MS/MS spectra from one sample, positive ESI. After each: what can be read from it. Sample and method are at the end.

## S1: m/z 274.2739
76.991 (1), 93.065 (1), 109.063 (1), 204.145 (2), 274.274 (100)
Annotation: Ion formula probably C16H36NO2+.

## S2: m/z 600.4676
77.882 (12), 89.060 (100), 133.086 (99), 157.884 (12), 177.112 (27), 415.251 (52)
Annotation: [M+NH4]+ of C30H62O10; probably Polidocanol, CCCCCCCCCCCCOCCOCCOCCOCCOCCOCCOCCOCCOCCO or a near isomer. Likely class: Organooxygen compounds. (p = 0.84).
Candidates for C30H62O10 [M+NH4]+, with the chance of each: Polidocanol, CCCCCCCCCCCCOCCOCCOCCOCCOCCOCCOCCOCCOCCO, p=0.84; none of these, p=0.16
Peak assignments: 89.060 C4H9O2+; 133.086 C6H13O3+; 177.112 C8H17O4+

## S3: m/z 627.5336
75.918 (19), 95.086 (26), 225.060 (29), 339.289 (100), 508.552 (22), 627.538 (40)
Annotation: Ion formula probably C41H71O4+.
Peak assignments: 95.086 C7H11+; 339.289 C21H39O3+; 627.538 C41H71O4+ (precursor)

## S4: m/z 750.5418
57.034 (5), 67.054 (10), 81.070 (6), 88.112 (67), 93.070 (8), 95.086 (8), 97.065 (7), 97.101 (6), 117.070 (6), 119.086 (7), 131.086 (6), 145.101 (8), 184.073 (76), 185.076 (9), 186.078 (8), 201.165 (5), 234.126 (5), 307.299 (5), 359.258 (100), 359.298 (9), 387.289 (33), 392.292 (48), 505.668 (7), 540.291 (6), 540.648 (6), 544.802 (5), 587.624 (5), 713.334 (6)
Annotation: Ion formula probably C43H77NO7P+. Likely class: Glycerophospholipids. (p = 0.89).
Peak assignments: 57.034 C3H5O+; 67.054 C5H7+; 81.070 C6H9+; 88.112 C5H14N+; 93.070 C7H9+; 95.086 C7H11+; 97.065 C6H9O+; 97.101 C7H13+; 117.070 C9H9+; 119.086 C9H11+; 131.086 C10H11+; 145.101 C11H13+; 184.073 C5H15NO4P+; 201.165 C15H21+; 234.126 C10H21NO3P+; 307.299 C21H39O+; 359.258 C23H35O3+; 387.289 C25H39O3+; 392.292 C20H43NO4P+

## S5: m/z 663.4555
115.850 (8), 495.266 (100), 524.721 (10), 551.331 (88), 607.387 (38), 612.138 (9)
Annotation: Likely Tris(2,4-di-tert-butylphenyl)phosphate, CC(C)(C)c1ccc(OP(=O)(Oc2ccc(C(C)(C)C)cc2C(C)(C)C)Oc2ccc(C(C)(C)C)cc2C(C)(C)C)c(C(C)(C)C)c1 (C42H63O4P, [M+H]+). Likely class: Organic phosphoric acids and derivatives. (p = 0.79).
Candidates for C42H63O4P [M+H]+, with the chance of each: Tris(2,4-di-tert-butylphenyl)phosphate, CC(C)(C)c1ccc(OP(=O)(Oc2ccc(C(C)(C)C)cc2C(C)(C)C)Oc2ccc(C(C)(C)C)cc2C(C)(C)C)c(C(C)(C)C)c1, p=0.79; tris(3,5-ditert-butylphenyl) phosphate, CC(C)(C)c1cc(OP(=O)(Oc2cc(C(C)(C)C)cc(C(C)(C)C)c2)Oc2cc(C(C)(C)C)cc(C(C)(C)C)c2)cc(C(C)(C)C)c1, p=0.04; none of these, p=0.17
Peak assignments: 495.266 C30H40O4P+; 551.331 C34H48O4P+

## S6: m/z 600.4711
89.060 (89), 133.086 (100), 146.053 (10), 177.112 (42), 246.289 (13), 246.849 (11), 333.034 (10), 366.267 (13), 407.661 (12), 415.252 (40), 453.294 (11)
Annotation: [M+NH4]+ of C30H62O10; probably Polidocanol, CCCCCCCCCCCCOCCOCCOCCOCCOCCOCCOCCOCCOCCO or a near isomer. (p = 0.70).
Candidates for C30H62O10 [M+NH4]+, with the chance of each: Polidocanol, CCCCCCCCCCCCOCCOCCOCCOCCOCCOCCOCCOCCOCCO, p=0.70; none of these, p=0.30
Peak assignments: 89.060 C4H9O2+; 133.086 C6H13O3+; 177.112 C8H17O4+

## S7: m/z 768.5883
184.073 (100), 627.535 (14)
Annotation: Ion C44H83NO7P+, likely [M+H]+ of C44H82NO7P; structure open. Likely class: Glycerophospholipids. (p = 0.86).
Peak assignments: 184.073 C5H15NO4P+; 627.535 C41H71O4+

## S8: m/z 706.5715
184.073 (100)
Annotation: Likely the lipid PC O-31:0 (C39H80NO7P, [M+H]+). This scan alone may not settle the call. (p = 0.79).
Peak assignments: 184.073 C5H15NO4P+

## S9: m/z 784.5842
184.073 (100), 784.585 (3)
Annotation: Likely the lipid PC 36:3 (C44H82NO8P, [M+H]+). (p = 0.79).
Peak assignments: 184.073 C5H15NO4P+; 784.585 C44H83NO8P+ (precursor)

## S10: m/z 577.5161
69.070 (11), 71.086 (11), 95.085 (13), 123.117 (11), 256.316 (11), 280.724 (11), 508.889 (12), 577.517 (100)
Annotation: Ion C37H69O4+, likely [M+H-H2O]+ of C37H70O5; structure open. This scan alone may not settle the call. (p = 0.77).
Peak assignments: 69.070 C5H9+; 71.086 C5H11+; 95.085 C7H11+; 123.117 C9H15+; 577.517 C37H69O4+ (precursor)

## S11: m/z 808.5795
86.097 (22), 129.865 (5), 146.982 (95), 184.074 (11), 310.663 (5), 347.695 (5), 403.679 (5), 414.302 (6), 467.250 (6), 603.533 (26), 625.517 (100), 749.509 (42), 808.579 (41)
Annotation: Ion formula probably C44H84NNaO8P+. Likely class: Glycerophospholipids. (p = 0.77).
Peak assignments: 86.097 C5H12N+; 146.982 C2H5NaO4P+; 414.302 C26H40NO3+; 749.509 C41H75NaO8P+ loss of C3H9N; 808.579 C44H84NNaO8P+ (precursor)

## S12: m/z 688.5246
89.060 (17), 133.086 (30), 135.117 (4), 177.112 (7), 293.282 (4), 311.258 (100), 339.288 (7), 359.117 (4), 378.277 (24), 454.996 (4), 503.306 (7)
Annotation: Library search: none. No confident formula. Low-mass fragments fit 133.086 C6H13O3+, 89.060 C4H9O2+. Often a marker: 133.086 (polyethylene glycol unit), 89.060 (polyethylene glycol unit); isomers are possible.

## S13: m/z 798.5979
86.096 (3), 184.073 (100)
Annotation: Ion formula probably C45H85NO8P+.
Peak assignments: 184.073 C5H15NO4P+

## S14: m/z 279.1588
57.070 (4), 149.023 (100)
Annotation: Tentatively Dibutyl phthalate, CCCCOC(=O)c1ccccc1C(=O)OCCCC or a related isomer (C16H22O4, [M+H]+). Likely class: Benzene and substituted derivatives. (p = 0.52).
Candidates for C16H22O4 [M+H]+, with the chance of each: Dibutyl phthalate, CCCCOC(=O)c1ccccc1C(=O)OCCCC, p=0.47; Octyl hydrogen phthalate, CCCCCCCCOC(=O)c1ccccc1C(=O)O, p=0.11; Diisobutyl phthalate, CC(C)COC(=O)c1ccccc1C(=O)OCC(C)C, p=0.06; Butyl isobutyl phthalate, CCCCOC(=O)c1ccccc1C(=O)OCC(C)C, p=0.05; none of these, p=0.31
Peak assignments: 57.070 C4H9+; 149.023 C8H5O3+

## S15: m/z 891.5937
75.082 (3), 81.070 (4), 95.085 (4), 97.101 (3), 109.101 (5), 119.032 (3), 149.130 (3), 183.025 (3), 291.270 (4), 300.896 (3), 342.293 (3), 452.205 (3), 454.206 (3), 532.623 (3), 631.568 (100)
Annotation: A weak lead: PI 38:2, C47H87O13P, [M+H]+. (p = 0.60).
Peak assignments: 81.070 C6H9+; 109.101 C8H13+; 631.568 C41H75O4+

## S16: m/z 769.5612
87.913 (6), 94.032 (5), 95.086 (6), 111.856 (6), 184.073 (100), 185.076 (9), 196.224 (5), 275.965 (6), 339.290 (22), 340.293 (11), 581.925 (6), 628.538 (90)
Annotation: Ion formula probably C41H83KN2O6P+. This ion alone may not settle the call. (p = 0.89).
Peak assignments: 95.086 C7H11+; 339.290 C21H39O3+

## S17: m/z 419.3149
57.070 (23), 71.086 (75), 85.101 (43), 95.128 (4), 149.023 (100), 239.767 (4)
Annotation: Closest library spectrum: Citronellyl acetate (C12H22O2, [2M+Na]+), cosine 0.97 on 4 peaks; too weak to name it. Formula candidates: C26H43O4+ 0.76. Top candidate: [M+H]+ of C26H42O4. Under C26H43O4+: fragments: 149.023 C8H5O3+, 85.101 C6H13+, 71.086 C5H11+, 57.070 C4H9+.

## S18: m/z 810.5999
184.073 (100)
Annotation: Ion C46H85NO8P+, likely [M+H]+ of C46H84NO8P; structure open. (p = 0.82).
Peak assignments: 184.073 C5H15NO4P+

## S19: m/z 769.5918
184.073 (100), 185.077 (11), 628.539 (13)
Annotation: Likely the lipid PC O-36:4 (C44H82NO7P, [M+H]+). What was isolated is the M+1 isotope of that ion. (p = 0.78).

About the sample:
Species: Homo sapiens
Acquired on: Thermo Q Exactive Orbitrap
Study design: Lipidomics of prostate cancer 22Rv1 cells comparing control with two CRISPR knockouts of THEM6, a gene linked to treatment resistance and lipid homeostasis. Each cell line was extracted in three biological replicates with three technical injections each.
Material: prostate cancer cells
Genotype: wild type control
Extract: butanol-methanol 1:1
Strain: 22Rv1
Sample: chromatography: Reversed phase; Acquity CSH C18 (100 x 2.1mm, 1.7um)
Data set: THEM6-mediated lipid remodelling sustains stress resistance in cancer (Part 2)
